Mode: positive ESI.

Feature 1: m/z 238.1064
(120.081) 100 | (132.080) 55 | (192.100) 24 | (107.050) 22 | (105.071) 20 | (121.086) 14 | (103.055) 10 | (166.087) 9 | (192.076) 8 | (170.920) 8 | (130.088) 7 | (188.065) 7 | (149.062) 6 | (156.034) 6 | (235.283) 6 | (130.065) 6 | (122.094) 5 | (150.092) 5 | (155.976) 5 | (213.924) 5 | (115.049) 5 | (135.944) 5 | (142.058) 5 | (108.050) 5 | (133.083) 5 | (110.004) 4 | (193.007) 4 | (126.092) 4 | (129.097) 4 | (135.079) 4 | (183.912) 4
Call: C12H16NO4+; most likely C12H15NO4 as [M+H]+. No structure assigned. A better scan would help confirm this. (p = 0.75). tR 2.0 min.
Peaks: m/z 103.055 C8H7+; m/z 107.050 C7H7O+; m/z 120.081 C8H10N+; m/z 126.092 C7H12NO+; m/z 130.065 C9H8N+; m/z 132.080 C9H10N+; m/z 150.092 C9H12NO+ (C3H4O3 lost)
Possible structures for C12H15NO4 [M+H]+ (probability): 2-[(2-methoxyacetyl)amino]-3-phenylpropanoic acid, COCC(=O)NC(Cc1ccccc1)C(=O)O (0.19); N-lactoyl-phenylalanine, CC(O)C(=O)NC(Cc1ccccc1)C(=O)O (0.06); not listed (0.75)

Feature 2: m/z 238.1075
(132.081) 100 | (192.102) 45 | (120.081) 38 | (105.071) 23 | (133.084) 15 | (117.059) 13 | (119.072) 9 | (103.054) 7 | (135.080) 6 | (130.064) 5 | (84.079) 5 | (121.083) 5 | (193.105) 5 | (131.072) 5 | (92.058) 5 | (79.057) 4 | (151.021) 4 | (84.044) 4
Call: C12H16NO4+; most likely C12H15NO4 as [M+H]+. No structure assigned. A better scan would help confirm this. (p = 0.93). tR 2.0 min.
Peaks: m/z 84.044 C4H6NO+; m/z 103.054 C8H7+; m/z 120.081 C8H10N+; m/z 132.081 C9H10N+; m/z 135.080 C9H11O+; m/z 192.102 C11H14NO2+ (CH2O2 lost)
Possible structures for C12H15NO4 [M+H]+ (probability): 2-[(2-methoxyacetyl)amino]-3-phenylpropanoic acid, COCC(=O)NC(Cc1ccccc1)C(=O)O (0.12); N-lactoyl-phenylalanine, CC(O)C(=O)NC(Cc1ccccc1)C(=O)O (0.05); not listed (0.83)

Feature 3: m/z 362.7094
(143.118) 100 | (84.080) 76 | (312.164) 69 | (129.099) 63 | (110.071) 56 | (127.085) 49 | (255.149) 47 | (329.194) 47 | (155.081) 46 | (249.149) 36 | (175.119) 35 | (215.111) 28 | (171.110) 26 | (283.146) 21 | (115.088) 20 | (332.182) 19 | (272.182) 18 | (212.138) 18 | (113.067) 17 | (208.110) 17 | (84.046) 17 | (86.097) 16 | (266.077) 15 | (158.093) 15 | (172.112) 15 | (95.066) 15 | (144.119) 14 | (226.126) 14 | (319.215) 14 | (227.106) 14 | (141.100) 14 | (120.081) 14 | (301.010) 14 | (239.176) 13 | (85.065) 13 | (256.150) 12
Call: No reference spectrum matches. Formula: undetermined. Fragments with one fitting formula: 143.118 C7H15N2O+, 120.081 C8H10N+, 86.097 C5H12N+, 85.065 C5H9O+, 84.080 C5H10N+. tR 2.2 min.

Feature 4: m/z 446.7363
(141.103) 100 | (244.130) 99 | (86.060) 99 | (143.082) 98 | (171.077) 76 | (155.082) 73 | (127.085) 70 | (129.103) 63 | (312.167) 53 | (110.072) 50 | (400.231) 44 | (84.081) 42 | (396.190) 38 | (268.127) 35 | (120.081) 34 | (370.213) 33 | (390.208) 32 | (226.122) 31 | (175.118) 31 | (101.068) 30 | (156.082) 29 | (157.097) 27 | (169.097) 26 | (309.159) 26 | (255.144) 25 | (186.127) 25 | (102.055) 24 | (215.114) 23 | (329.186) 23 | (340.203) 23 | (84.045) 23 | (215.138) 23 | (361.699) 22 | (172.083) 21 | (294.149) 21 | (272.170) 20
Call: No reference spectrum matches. Formula: undetermined. Fragments with one fitting formula: 120.081 C8H10N+, 102.055 C4H8NO2+, 86.060 C4H8NO+, 84.081 C5H10N+, 84.045 C4H6NO+. tR 2.2 min.

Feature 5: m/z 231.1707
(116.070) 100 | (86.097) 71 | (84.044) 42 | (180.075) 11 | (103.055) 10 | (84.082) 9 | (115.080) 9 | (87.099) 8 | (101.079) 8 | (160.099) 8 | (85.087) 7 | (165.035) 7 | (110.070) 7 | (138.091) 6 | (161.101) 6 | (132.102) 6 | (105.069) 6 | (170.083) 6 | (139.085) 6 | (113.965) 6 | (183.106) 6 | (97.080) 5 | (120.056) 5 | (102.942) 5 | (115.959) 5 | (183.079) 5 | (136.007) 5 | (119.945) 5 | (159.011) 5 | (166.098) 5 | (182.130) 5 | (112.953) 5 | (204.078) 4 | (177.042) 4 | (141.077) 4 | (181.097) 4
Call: C11H23N2O3+; most likely C11H22N2O3 as [M+H]+. No structure assigned. Likely class: Carboxylic acids and derivatives. (p = 0.88). tR 2.2 min.
Peaks: m/z 84.044 C4H6NO+; m/z 86.097 C5H12N+; m/z 103.055 C8H7+; m/z 105.069 C8H9+; m/z 116.070 C5H10NO2+; m/z 132.102 C6H14NO2+ (C5H9NO lost); m/z 138.091 C8H12NO+ (C3H11NO2 lost)

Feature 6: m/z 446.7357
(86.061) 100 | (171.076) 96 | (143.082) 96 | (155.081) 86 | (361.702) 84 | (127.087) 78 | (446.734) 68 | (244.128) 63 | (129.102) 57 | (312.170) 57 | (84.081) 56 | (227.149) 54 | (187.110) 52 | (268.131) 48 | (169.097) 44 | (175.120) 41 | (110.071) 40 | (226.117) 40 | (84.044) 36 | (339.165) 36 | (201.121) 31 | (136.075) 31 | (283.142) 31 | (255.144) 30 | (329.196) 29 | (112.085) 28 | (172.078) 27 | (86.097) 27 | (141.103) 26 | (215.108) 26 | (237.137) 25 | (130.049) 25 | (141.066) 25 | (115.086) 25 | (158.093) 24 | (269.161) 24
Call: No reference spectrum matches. Formula: undetermined. Fragments with one fitting formula: 171.076 C7H11N2O3+, 141.103 C7H13N2O+, 130.049 C5H8NO3+, 127.087 C6H11N2O+, 115.086 C5H11N2O+, 110.071 C5H8N3+, 86.097 C5H12N+, 84.081 C5H10N+, 84.044 C4H6NO+. tR 2.2 min.

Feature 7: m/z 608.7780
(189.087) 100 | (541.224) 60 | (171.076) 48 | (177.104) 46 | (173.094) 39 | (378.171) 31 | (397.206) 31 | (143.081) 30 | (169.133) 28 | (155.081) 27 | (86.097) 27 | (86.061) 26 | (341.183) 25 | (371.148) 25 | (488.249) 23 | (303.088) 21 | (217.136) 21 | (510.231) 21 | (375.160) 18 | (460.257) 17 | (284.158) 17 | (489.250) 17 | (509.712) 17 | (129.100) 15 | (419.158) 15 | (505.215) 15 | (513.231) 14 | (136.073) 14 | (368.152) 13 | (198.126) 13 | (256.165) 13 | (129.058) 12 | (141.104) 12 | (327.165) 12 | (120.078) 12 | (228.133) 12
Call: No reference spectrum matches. Formula: undetermined. Fragments with one fitting formula: 171.076 C7H11N2O3+, 143.081 C6H11N2O2+, 86.097 C5H12N+, 86.061 C4H8NO+. tR 2.5 min.

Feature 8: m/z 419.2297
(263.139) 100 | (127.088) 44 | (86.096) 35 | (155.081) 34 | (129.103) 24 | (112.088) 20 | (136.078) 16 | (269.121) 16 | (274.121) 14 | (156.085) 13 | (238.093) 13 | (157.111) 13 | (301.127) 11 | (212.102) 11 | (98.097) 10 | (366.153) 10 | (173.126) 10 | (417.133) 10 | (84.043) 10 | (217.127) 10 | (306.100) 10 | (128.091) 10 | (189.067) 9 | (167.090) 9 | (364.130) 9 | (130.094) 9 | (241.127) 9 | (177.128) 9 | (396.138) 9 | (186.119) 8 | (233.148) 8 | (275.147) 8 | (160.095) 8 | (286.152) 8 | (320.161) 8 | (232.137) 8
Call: Ion formula probably C21H31N4O5+. (p = 0.66). tR 2.6 min.
Peaks: m/z 86.096 C5H12N+; m/z 98.097 C6H12N+; m/z 155.081 C7H11N2O2+; m/z 177.128 C12H17O+; m/z 189.067 C10H9N2O2+; m/z 233.148 C10H21N2O4+; m/z 263.139 C14H19N2O3+; m/z 269.121 C20H15N+•; m/z 274.121 C19H16NO+; m/z 320.161 C16H22N3O4+ (C5H9NO lost)

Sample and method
Acquired on: maXis
Medium: fecal culture medium with bile salts
Method: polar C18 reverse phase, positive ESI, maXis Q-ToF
Strain: Veillonella sp. 3_1_44
Time: 72 h anaerobic incubation
Run type: medium control
Extract: methanol
Study: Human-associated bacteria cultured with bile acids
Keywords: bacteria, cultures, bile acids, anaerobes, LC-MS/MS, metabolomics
